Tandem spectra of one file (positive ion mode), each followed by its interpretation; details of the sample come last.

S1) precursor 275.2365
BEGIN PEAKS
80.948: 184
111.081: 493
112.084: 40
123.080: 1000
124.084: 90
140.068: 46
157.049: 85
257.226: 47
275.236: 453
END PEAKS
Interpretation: Ion C19H31O+, likely [M+H]+ of C19H30O; structure open. RT = 411 s.
Chance of each structure for C19H30O [M+H]+: CCC1=C2CCC3C(C)(C)CCCC3(C)C2CCC1=O, p=10%; C=C1C(=O)CCC2C1(C)CCC1C(C)(C)CCCC12C, p=8%; CC12CCCC1C1CCC3=C(O)CCCC3(C)C1CC2, p=3%; CC12CCC3C(CCC4CCCCC43C)C1CC=C2O, p=3%; none of these, p=76%
Peaks: 275.236 = precursor; 257.226 = C19H29+; 123.080 = C8H11O+; 111.081 = C7H11O+

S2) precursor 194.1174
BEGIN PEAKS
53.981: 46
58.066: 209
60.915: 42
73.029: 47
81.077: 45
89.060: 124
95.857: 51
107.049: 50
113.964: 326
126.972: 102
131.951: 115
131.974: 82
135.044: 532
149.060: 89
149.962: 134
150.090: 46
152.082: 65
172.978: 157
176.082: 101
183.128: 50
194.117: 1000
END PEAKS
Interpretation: Composition C11H16NO2+; not identified further. This scan alone may not settle the call. RT = 413 s

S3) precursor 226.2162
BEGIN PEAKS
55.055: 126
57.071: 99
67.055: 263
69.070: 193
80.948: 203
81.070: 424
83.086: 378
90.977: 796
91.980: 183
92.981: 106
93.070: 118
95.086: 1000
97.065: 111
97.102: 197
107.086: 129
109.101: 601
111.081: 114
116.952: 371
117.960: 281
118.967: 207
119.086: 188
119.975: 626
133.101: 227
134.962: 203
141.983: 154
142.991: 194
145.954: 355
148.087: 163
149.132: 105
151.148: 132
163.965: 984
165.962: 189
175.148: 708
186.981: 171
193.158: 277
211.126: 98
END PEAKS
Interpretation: Composition C14H28NO+; not identified further. This scan alone may not settle the call. Much of the strong signal is not assigned to this ion. RT = 414 s

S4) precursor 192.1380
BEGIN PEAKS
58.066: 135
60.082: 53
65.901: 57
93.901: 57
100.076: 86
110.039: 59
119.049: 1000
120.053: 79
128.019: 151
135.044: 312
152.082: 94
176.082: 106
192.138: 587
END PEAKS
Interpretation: [M+H]+ of C12H17NO, probably DEET, CCN(CC)C(=O)c1cccc(C)c1. This scan alone may not settle the call. RT = 416 s.
Chance of each structure for C12H17NO [M+H]+: DEET, CCN(CC)C(=O)c1cccc(C)c1, p=81%; N,N-diethyl-4-methylbenzamide, CCN(CC)C(=O)c1ccc(C)cc1, p=4%; none of these, p=15%
Peaks: 192.138 = precursor; 119.049 = C8H7O+ from *C(=O)c1cccc(C)c1; 100.076 = C5H10NO+ from *C(=O)N(CC)CC; 60.082 = C3H10N+; 58.066 = C3H8N+

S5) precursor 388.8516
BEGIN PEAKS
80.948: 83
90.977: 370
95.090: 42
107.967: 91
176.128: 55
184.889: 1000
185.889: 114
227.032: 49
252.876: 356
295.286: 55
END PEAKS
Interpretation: Likely inorganic or metal-containing ion. RT = 417 s

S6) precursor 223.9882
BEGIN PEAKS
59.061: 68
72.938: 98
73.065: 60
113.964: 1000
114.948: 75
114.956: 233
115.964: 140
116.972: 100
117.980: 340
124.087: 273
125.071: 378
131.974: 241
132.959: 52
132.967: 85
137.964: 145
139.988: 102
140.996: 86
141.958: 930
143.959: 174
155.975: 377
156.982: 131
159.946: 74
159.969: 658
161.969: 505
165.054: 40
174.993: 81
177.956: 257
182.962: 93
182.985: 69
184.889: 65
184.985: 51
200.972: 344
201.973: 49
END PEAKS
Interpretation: Likely inorganic or metal-containing ion. RT = 417 s

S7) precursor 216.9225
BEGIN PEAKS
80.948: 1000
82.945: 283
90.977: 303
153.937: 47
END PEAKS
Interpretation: Likely salt cluster ion: C2O2ClF3Na3+. RT = 417 s

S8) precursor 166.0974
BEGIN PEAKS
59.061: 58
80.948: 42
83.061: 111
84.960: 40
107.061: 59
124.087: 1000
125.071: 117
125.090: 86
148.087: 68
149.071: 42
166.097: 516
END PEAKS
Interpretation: Ion C8H12N3O+, likely [M+H]+ of C8H11N3O; structure open. RT = 419 s.
Chance of each structure for C8H11N3O [M+H]+: N-(2,5-dimethylpyrimidin-4-yl)acetamide, CC(=O)Nc1nc(C)ncc1C (in silico), p=9%; CC(=O)Nc1cnc(C)nc1C (in silico), p=4%; CC(=O)Nc1nc(C)cnc1C (in silico), p=4%; none of these, p=83%
Peaks: 166.097 = precursor; 149.071 = C8H9N2O+; 148.087 = C8H10N3+; 125.071 = C6H9N2O+; 124.087 = C6H10N3+; 107.061 = C6H7N2+; 83.061 = C4H7N2+; 59.061 = C2H7N2+

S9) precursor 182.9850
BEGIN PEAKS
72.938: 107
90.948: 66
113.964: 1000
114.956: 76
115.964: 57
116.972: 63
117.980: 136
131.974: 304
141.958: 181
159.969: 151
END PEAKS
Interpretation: Likely inorganic or metal-containing ion. RT = 421 s

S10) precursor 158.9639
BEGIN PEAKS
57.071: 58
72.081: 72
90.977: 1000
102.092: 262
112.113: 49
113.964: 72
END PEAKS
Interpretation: Likely inorganic or metal-containing ion. RT = 422 s

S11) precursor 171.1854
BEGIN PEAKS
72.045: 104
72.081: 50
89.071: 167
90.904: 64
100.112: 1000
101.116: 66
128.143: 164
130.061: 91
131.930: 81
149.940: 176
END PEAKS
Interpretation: Ion C10H23N2+, likely [M+H]+ of C10H22N2; structure open. RT = 424 s.
Peaks: 128.143 = C8H18N+; 100.112 = C6H14N+; 72.081 = C4H10N+

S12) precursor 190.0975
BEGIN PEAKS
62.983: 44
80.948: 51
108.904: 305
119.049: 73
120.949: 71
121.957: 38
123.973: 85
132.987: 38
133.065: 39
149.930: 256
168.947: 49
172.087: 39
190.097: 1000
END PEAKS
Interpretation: Likely inorganic or metal-containing ion. This scan alone may not settle the call. RT = 424 s

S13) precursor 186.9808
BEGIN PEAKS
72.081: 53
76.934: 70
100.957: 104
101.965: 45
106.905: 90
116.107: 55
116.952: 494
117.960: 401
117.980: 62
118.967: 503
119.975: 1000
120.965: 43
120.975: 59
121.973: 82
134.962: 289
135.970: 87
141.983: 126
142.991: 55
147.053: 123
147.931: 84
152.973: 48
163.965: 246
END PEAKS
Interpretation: Likely inorganic or metal-containing ion. RT = 424 s

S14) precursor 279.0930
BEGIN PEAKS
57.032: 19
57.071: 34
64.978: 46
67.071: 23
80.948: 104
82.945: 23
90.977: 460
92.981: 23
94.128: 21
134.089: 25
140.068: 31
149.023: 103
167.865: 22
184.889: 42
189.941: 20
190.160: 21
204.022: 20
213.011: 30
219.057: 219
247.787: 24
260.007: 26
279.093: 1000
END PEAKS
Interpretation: Tentative composition C18H16OP+. This scan alone may not settle the call. RT = 425 s

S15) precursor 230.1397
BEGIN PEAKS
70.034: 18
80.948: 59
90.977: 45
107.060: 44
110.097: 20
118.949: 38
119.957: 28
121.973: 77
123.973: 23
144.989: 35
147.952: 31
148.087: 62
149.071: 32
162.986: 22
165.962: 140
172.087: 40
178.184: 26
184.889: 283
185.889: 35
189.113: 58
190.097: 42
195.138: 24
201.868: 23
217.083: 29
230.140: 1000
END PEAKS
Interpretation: Tentative composition C12H16N5+. The call may need more than this one scan. RT = 426 s

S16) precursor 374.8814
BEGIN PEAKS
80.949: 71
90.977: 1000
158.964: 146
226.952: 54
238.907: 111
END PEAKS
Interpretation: Likely inorganic or metal-containing ion. RT = 427 s

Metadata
Species: Homo sapiens
Acquired on: Q Exactive
Material: blood plasma
Dataset: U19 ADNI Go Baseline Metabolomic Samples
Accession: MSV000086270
